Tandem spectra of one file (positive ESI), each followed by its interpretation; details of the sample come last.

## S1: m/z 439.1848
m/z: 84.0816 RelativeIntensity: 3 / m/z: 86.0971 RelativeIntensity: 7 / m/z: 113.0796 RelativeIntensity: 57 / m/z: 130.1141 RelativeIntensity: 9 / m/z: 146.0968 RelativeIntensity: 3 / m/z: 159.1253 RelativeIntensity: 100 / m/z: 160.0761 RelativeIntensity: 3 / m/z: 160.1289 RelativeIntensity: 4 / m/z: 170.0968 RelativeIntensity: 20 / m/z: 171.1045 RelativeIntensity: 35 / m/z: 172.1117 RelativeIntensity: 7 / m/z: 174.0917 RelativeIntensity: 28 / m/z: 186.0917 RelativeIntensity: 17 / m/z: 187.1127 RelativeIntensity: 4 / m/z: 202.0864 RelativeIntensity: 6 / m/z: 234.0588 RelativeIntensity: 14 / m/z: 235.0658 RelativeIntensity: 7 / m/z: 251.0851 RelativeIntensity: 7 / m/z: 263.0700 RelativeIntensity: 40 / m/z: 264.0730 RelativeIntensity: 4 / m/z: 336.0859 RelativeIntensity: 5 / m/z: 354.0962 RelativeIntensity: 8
By mass alone: 86.0971 C5H12N+. Formula: undetermined. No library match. Retention time: 17.2 min.

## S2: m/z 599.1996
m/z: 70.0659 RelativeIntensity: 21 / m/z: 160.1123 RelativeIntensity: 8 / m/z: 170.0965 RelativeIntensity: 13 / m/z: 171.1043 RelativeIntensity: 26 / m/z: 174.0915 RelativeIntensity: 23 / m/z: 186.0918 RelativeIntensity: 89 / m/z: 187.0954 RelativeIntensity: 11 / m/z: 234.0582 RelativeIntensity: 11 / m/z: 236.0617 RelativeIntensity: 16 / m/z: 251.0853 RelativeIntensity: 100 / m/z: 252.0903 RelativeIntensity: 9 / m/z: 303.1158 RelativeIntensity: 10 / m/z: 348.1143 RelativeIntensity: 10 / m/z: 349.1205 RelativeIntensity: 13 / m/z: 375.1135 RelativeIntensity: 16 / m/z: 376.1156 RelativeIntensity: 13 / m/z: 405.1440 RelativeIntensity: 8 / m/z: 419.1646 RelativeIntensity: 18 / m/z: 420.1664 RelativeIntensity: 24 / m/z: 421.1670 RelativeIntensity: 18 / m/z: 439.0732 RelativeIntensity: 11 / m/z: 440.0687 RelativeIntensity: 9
By mass alone: 160.1123 C11H14N+, 70.0659 C4H8N+. Often a marker: 70.0659 (proline immonium); isomers are possible. Formula: undetermined. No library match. Retention time: 17.3 min.

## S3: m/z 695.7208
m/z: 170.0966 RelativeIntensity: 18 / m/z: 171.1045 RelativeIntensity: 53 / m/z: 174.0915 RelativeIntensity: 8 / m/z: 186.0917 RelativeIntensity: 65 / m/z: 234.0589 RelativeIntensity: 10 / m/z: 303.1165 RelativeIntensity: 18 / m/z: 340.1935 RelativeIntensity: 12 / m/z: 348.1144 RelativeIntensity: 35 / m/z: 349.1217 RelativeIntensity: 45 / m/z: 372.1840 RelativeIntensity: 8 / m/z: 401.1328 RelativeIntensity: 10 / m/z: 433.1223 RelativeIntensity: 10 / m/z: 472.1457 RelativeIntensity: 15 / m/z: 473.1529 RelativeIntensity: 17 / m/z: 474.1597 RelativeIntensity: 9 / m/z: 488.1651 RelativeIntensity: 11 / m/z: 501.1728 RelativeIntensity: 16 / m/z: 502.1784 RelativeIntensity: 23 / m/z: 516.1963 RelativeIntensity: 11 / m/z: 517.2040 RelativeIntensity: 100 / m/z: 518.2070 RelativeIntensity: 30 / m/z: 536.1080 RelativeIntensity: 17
Formula: undetermined. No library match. Retention time: 17.3 min.

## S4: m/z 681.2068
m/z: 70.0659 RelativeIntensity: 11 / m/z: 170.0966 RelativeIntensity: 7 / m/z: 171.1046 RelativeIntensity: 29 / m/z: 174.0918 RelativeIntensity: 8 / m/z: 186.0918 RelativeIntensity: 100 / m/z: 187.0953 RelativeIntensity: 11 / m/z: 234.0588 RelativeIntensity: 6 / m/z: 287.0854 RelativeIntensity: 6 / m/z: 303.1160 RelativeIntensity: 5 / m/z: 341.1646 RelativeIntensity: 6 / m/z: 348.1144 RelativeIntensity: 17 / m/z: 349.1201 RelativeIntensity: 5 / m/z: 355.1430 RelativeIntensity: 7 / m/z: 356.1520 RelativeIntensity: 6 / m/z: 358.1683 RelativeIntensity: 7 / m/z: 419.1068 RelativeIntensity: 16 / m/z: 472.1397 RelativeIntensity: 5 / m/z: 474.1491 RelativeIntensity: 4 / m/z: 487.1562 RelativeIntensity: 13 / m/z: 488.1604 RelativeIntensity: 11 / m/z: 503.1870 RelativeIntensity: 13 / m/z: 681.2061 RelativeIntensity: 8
By mass alone: 70.0659 C4H8N+. Tentative formulas, best first: C35H34N2NaO11+, score 0.10. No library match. Retention time: 17.3 min.

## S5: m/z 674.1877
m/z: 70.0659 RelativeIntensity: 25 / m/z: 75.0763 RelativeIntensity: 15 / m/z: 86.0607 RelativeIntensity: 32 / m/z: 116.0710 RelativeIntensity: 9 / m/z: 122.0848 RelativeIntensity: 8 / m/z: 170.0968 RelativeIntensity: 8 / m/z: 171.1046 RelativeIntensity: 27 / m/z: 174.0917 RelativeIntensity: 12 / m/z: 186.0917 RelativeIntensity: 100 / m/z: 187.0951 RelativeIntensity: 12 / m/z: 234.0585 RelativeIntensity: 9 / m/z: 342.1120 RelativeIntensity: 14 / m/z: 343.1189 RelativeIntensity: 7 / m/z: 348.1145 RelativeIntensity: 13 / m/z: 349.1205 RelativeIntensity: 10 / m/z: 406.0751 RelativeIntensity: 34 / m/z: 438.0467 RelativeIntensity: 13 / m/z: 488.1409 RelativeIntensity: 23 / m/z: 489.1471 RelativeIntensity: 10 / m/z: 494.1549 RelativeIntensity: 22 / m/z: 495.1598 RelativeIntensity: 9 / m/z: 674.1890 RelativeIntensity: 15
By mass alone: 116.0710 C5H10NO2+, 86.0607 C4H8NO+, 70.0659 C4H8N+. Often a marker: 70.0659 (proline immonium); isomers are possible. Formula: undetermined. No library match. Retention time: 17.3 min.

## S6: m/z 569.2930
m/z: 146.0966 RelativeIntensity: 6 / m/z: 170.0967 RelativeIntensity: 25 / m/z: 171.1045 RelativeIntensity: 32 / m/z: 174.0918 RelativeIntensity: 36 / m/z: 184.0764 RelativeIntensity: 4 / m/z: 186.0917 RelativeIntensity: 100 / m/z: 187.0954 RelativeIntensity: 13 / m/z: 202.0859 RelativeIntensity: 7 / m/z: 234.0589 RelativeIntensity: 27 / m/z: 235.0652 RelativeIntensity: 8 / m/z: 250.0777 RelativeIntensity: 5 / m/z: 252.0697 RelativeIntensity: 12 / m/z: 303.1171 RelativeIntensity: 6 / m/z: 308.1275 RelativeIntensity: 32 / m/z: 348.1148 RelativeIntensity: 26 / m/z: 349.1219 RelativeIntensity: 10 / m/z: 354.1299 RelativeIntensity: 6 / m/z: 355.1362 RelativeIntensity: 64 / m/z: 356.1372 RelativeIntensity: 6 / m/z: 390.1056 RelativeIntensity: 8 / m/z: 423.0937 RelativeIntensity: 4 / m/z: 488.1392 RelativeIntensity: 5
By mass alone: 146.0966 C10H12N+. Formula: undetermined. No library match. Retention time: 17.3 min.

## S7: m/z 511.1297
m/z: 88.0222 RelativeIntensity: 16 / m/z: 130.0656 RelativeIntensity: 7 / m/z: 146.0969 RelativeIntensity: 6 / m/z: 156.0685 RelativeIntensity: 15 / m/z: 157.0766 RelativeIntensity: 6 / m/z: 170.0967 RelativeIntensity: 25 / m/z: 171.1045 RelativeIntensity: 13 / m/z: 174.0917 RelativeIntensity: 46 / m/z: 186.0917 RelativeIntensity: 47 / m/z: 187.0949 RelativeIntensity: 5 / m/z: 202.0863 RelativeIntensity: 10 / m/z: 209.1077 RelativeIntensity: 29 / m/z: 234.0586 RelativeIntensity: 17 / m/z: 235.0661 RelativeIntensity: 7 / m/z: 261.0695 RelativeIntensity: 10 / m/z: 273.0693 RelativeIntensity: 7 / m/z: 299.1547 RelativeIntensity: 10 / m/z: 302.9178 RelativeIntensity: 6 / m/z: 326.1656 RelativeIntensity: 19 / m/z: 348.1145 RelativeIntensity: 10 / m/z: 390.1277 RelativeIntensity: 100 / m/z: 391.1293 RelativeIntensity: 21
By mass alone: 157.0766 C10H9N2+, 146.0969 C10H12N+, 130.0656 C9H8N+. Formula: undetermined. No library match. Retention time: 17.3 min.

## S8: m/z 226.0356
m/z: 59.0500 RelativeIntensity: 6 ion: C3H7O+ / m/z: 166.9862 RelativeIntensity: 6 / m/z: 167.9940 RelativeIntensity: 41 ion: C7H6NS2+ loss of C3H6O / m/z: 168.9972 RelativeIntensity: 2 / m/z: 208.0253 RelativeIntensity: 100 ion: C10H10NS2+ loss of H2O / m/z: 209.0282 RelativeIntensity: 9 / m/z: 226.0358 RelativeIntensity: 37 ion: C10H12NOS2+ (precursor)
[M+H]+ of C10H11NOS2; a weak lead is 1-(1,3-benzothiazol-2-ylsulfanyl)propan-2-ol, CC(O)CSc1nc2ccccc2s1 or something close to it. Retention time: 17.3 min.
Ranked candidates for C10H11NOS2 [M+H]+: 1-(1,3-benzothiazol-2-ylsulfanyl)propan-2-ol, CC(O)CSc1nc2ccccc2s1 32% | 3-(1,3-benzothiazol-2-ylsulfanyl)propan-1-ol, OCCCSc1nc2ccccc2s1 6% | none of these 62%

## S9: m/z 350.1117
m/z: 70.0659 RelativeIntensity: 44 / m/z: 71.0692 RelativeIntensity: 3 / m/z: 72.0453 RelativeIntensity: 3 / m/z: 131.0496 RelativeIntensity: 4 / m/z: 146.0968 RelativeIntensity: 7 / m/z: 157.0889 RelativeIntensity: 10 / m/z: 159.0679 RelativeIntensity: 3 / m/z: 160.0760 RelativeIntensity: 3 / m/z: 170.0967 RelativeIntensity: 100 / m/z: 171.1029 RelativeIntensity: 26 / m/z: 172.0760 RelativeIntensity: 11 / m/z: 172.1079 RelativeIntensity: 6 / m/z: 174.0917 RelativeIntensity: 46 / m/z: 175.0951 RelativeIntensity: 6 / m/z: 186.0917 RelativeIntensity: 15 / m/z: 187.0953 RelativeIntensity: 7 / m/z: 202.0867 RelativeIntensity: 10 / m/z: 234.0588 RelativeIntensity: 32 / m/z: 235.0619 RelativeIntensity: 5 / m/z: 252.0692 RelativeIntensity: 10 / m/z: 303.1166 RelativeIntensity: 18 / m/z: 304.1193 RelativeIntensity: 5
By mass alone: 146.0968 C10H12N+, 70.0659 C4H8N+. Often a marker: 70.0659 (proline immonium); isomers are possible. Formula: undetermined. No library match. Retention time: 17.3 min.

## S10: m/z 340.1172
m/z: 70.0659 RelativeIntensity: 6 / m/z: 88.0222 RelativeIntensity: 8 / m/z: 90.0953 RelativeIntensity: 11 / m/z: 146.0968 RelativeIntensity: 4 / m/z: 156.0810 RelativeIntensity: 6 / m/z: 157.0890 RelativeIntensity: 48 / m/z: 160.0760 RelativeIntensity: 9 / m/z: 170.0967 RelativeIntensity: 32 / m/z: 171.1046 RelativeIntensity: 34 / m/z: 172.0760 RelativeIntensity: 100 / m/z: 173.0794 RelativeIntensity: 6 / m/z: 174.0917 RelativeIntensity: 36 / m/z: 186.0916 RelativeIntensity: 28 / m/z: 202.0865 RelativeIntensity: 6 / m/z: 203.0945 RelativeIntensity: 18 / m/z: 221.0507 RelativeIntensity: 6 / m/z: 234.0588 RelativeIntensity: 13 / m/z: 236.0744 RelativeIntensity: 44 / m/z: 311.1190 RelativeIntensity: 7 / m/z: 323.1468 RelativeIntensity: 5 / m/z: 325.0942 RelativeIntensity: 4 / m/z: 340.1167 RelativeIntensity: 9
By mass alone: 156.0810 C11H10N+, 70.0659 C4H8N+. Formula: undetermined. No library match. Retention time: 17.3 min.

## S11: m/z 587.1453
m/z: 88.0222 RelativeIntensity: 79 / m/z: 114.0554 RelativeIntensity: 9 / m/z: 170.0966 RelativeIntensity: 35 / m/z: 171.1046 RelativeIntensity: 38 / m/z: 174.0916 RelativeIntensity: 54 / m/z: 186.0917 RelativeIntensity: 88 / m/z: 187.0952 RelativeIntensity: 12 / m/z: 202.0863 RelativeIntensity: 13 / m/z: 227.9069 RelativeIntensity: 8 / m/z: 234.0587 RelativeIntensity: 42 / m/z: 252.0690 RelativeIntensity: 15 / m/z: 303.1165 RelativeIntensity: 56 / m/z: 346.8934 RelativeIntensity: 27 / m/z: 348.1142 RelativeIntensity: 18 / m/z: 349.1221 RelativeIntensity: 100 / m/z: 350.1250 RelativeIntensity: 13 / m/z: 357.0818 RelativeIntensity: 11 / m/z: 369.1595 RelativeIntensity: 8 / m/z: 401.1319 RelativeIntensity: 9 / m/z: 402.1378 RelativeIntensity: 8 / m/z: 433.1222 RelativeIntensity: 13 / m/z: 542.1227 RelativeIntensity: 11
By mass alone: 114.0554 C5H8NO2+. Formula: undetermined. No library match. Retention time: 17.3 min.

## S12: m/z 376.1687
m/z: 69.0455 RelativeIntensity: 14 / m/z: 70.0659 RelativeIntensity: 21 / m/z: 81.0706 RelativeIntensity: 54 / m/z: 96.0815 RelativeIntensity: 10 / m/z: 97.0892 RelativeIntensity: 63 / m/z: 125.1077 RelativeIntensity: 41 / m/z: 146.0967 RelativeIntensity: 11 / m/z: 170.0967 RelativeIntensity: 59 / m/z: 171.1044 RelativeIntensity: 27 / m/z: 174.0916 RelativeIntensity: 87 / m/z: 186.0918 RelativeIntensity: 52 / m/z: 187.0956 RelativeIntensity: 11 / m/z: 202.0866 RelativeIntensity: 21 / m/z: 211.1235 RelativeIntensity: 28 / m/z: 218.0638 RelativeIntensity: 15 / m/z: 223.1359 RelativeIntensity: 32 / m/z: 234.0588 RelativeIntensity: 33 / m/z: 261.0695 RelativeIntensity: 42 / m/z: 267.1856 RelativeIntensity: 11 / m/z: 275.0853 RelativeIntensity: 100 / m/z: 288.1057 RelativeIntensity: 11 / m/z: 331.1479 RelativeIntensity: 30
Losses from the precursor: CH3NO to 331.1479. By mass alone: 146.0967 C10H12N+, 125.1077 C7H13N2+, 96.0815 C6H10N+, 81.0706 C6H9+, 70.0659 C4H8N+, 69.0455 C3H5N2+. Often a marker: 70.0659 (proline immonium); isomers are possible. Tentative formulas, best first: C19H26N3O3S+, score 0.18. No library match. Retention time: 17.3 min.

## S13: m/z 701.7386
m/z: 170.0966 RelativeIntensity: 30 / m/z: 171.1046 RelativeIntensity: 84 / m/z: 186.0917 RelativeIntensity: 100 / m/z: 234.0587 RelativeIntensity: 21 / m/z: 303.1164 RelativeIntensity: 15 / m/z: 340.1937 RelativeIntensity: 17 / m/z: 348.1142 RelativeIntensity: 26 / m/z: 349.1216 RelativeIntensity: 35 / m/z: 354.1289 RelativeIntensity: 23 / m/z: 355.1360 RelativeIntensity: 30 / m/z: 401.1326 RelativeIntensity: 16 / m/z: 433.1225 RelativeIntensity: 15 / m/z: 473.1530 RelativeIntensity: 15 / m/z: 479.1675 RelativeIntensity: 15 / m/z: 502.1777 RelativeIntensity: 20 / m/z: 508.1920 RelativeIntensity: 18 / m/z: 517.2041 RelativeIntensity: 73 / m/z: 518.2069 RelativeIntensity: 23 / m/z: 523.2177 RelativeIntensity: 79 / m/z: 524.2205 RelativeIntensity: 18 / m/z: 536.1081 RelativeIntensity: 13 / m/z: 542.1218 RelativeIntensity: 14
Formula: undetermined. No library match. Retention time: 17.3 min.

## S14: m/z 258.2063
m/z: 57.0707 RelativeIntensity: 25 ion: C4H9+ / m/z: 68.0503 RelativeIntensity: 44 ion: C4H6N+ / m/z: 69.0706 RelativeIntensity: 12 ion: C5H9+ / m/z: 70.0659 RelativeIntensity: 17 ion: C4H8N+ / m/z: 81.0706 RelativeIntensity: 12 ion: C6H9+ / m/z: 88.0222 RelativeIntensity: 46 / m/z: 95.0862 RelativeIntensity: 25 ion: C7H11+ / m/z: 109.1017 RelativeIntensity: 14 ion: C8H13+ / m/z: 121.1016 RelativeIntensity: 15 ion: C9H13+ / m/z: 123.1172 RelativeIntensity: 13 ion: C9H15+ / m/z: 137.0964 RelativeIntensity: 14 ion: C9H13O+ / m/z: 142.1593 RelativeIntensity: 28 ion: C9H20N+ / m/z: 156.1386 RelativeIntensity: 20 ion: C9H18NO+ / m/z: 168.0812 RelativeIntensity: 30 / m/z: 169.0885 RelativeIntensity: 15 / m/z: 177.1641 RelativeIntensity: 17 ion: C13H21+ loss of CH7NO3 / m/z: 184.0760 RelativeIntensity: 14 / m/z: 185.0821 RelativeIntensity: 28 / m/z: 193.1590 RelativeIntensity: 13 ion: C13H21O+ loss of CH7NO2 / m/z: 194.1907 RelativeIntensity: 33 ion: C13H24N+ loss of CH2O2 + H2O / m/z: 240.1962 RelativeIntensity: 100 ion: C14H26NO2+ loss of H2O / m/z: 241.1997 RelativeIntensity: 13
Likely formula C14H27NO3 ([M+H]+, ion C14H28NO3+). Retention time: 17.3 min.

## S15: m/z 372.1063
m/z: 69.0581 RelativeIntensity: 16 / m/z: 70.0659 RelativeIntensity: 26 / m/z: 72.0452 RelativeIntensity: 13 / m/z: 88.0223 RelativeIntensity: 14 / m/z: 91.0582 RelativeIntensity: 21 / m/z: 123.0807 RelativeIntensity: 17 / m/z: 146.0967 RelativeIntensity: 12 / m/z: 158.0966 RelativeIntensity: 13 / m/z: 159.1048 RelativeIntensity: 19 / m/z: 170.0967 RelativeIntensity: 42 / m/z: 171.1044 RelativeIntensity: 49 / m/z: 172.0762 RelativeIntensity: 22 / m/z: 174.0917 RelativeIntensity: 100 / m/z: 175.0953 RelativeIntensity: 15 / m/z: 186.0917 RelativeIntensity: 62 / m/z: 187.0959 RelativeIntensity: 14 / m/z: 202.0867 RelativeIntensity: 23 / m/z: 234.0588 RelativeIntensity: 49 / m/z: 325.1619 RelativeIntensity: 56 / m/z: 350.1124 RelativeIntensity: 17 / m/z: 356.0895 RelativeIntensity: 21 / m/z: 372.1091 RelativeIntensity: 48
By mass alone: 158.0966 C11H12N+, 146.0967 C10H12N+, 72.0452 C3H6NO+, 70.0659 C4H8N+. Often a marker: 70.0659 (proline immonium); isomers are possible. Formula: undetermined. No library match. Retention time: 17.3 min.

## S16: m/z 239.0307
m/z: 72.0452 RelativeIntensity: 100 ion: C3H6NO+ / m/z: 73.0484 RelativeIntensity: 2 / m/z: 88.0222 RelativeIntensity: 92 ion: C3H6NS+ / m/z: 105.0340 RelativeIntensity: 1 / m/z: 119.9941 RelativeIntensity: 58 ion: C3H6NS2+ / m/z: 121.1016 RelativeIntensity: 2 / m/z: 123.0810 RelativeIntensity: 4 / m/z: 163.0756 RelativeIntensity: 1 / m/z: 163.1118 RelativeIntensity: 2 / m/z: 167.9934 RelativeIntensity: 2 / m/z: 221.0965 RelativeIntensity: 9 / m/z: 222.0993 RelativeIntensity: 1
Tentatively S-(1,3-benzothiazol-2-yl) N,N-dimethylcarbamothioate, CN(C)C(=O)Sc1nc2ccccc2s1 (C10H10N2OS2, [M+H]+). This scan alone may not settle the call. Retention time: 17.3 min.
Ranked candidates for C10H10N2OS2 [M+H]+: S-(1,3-benzothiazol-2-yl) N,N-dimethylcarbamothioate, CN(C)C(=O)Sc1nc2ccccc2s1 55% | none of these 45%

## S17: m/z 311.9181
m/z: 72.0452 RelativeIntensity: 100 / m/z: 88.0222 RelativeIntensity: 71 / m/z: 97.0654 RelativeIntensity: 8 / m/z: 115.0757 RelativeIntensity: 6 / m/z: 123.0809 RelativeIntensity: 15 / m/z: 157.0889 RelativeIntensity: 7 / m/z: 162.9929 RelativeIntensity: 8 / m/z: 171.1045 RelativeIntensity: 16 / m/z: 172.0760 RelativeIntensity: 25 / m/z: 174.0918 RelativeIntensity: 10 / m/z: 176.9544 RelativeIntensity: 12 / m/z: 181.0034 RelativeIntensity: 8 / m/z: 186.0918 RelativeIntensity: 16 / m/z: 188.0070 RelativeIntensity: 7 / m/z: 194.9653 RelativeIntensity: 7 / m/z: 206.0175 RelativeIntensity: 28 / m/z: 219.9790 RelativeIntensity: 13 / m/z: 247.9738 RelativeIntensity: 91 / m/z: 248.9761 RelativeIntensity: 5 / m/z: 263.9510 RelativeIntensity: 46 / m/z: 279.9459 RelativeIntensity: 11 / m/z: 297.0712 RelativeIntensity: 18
By mass alone: 97.0654 C6H9O+, 72.0452 C3H6NO+. Formula: undetermined. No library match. Retention time: 17.3 min.

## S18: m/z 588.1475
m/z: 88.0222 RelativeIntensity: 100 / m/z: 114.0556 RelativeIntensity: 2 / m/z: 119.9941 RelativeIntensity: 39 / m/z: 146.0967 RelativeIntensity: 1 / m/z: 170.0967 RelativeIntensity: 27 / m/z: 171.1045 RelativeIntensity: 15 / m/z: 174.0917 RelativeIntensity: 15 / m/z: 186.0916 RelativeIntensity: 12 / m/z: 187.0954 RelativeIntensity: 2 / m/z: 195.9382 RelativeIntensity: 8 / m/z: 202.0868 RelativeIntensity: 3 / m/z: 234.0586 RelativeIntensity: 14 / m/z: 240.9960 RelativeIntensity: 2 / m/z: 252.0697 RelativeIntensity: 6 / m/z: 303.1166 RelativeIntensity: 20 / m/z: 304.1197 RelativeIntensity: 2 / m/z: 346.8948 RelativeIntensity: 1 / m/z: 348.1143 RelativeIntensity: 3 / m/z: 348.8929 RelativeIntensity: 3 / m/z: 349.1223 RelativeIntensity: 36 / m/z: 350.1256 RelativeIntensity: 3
Tentative formulas, best first: C27H30N3O8S2+, score 0.14. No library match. Retention time: 17.3 min.

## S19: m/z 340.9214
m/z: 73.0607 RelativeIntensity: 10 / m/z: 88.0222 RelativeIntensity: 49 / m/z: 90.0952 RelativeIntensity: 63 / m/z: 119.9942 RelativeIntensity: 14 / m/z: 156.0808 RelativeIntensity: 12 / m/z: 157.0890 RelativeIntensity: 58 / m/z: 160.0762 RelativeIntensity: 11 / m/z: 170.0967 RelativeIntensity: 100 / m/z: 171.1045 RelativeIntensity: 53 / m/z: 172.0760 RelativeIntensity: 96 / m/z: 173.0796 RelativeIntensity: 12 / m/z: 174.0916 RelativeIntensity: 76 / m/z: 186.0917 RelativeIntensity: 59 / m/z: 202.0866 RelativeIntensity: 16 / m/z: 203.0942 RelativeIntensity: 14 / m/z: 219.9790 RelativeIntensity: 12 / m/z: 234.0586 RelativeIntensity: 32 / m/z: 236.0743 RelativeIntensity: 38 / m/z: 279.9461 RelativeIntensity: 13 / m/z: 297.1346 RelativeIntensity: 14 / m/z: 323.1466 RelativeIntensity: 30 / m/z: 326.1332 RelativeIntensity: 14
Formula: undetermined. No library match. Retention time: 17.3 min.

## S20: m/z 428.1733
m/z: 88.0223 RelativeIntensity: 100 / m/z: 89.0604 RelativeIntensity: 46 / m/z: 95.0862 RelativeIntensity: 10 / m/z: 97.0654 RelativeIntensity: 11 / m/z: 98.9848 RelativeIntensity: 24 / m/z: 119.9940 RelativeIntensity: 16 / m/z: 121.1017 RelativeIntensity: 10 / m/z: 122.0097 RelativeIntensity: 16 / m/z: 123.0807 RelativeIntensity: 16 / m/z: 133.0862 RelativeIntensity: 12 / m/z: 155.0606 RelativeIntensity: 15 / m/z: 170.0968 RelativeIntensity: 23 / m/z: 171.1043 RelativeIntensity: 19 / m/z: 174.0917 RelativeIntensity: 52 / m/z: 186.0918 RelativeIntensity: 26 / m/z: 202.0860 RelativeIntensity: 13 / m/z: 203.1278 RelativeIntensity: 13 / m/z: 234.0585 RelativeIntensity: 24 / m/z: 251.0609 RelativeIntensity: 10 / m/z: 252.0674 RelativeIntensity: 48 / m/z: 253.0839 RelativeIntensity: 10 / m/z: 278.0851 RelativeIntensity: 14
By mass alone: 121.1017 C9H13+, 97.0654 C6H9O+, 95.0862 C7H11+, 89.0604 C4H9O2+. Often a marker: 89.0604 (polyethylene glycol unit); isomers are possible. Formula: undetermined. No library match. Retention time: 17.4 min.

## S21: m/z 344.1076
m/z: 72.0452 RelativeIntensity: 9 ion: C3H6NO+ / m/z: 88.0222 RelativeIntensity: 7 ion: C3H6NS+ / m/z: 119.9941 RelativeIntensity: 4 / m/z: 123.0807 RelativeIntensity: 4 / m/z: 131.0495 RelativeIntensity: 9 ion: C9H7O+ / m/z: 131.0733 RelativeIntensity: 5 / m/z: 146.0967 RelativeIntensity: 13 ion: C10H12N+ / m/z: 159.0680 RelativeIntensity: 5 / m/z: 160.0759 RelativeIntensity: 6 ion: C10H10NO+ / m/z: 170.0967 RelativeIntensity: 67 / m/z: 171.1017 RelativeIntensity: 8 / m/z: 172.0760 RelativeIntensity: 5 ion: C11H10NO+ / m/z: 174.0917 RelativeIntensity: 100 / m/z: 175.0951 RelativeIntensity: 7 / m/z: 184.0762 RelativeIntensity: 6 / m/z: 186.0917 RelativeIntensity: 14 ion: C12H12NO+ / m/z: 187.0630 RelativeIntensity: 5 / m/z: 202.0867 RelativeIntensity: 24 ion: C12H12NO2+ / m/z: 206.0637 RelativeIntensity: 6 ion: C11H12NOS+ / m/z: 234.0587 RelativeIntensity: 30 ion: C12H12NO2S+ / m/z: 235.0649 RelativeIntensity: 6 / m/z: 240.2321 RelativeIntensity: 4
Likely formula C17H17N3O3S ([M+H]+, ion C17H18N3O3S+). Retention time: 17.4 min.

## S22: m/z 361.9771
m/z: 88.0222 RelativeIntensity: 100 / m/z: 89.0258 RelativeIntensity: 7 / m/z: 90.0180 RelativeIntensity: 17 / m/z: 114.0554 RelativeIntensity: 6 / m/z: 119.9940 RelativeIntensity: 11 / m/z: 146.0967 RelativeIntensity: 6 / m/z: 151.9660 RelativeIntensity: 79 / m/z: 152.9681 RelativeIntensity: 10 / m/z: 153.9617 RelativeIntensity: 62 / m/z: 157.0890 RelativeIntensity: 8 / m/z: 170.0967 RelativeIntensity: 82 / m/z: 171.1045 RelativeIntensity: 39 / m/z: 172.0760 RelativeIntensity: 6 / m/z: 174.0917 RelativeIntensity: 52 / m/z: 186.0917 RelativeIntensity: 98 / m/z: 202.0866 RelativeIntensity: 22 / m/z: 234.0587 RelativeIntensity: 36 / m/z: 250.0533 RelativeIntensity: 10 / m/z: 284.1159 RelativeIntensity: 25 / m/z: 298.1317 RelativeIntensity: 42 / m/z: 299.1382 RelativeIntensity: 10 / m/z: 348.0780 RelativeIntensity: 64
By mass alone: 146.0967 C10H12N+, 114.0554 C5H8NO2+. Formula: undetermined. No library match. Retention time: 17.4 min.

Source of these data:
Source given for the study: environmental samples
Method: amino acid targeted analysis
Material: fracking fluid
Data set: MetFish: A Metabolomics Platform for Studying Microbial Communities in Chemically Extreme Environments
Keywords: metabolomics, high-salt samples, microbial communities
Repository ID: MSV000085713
